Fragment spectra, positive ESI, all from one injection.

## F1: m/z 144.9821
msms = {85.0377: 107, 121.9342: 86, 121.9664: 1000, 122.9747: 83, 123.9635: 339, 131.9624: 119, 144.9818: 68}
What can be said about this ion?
Likely inorganic or metal-containing ion. Retention time: 8.4 min.

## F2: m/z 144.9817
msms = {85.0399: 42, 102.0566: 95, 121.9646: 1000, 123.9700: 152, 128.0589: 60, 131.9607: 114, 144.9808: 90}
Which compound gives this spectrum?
Likely inorganic or metal-containing ion. Retention time: 8.4 min.

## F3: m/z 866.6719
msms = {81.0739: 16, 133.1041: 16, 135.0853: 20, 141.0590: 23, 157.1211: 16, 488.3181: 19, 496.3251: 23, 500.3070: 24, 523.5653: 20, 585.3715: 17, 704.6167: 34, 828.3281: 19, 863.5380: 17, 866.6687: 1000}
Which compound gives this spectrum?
Losses from the precursor: C6H10O5 to 704.6167. Tentative composition C48H93NNaO10+. Another ion of the same compound would help confirm this. Retention time: 8.4 min.

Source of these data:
Organism or sample type: Homo sapiens
MS platform: maXis
Sample metadata: material: feces; extract: methanol-water (1:1); method: reverse phase C18, ESI positive, maXis II; clinical group: healthy
Study: twin study
Tags: fecal, NAFLD, twins
MassIVE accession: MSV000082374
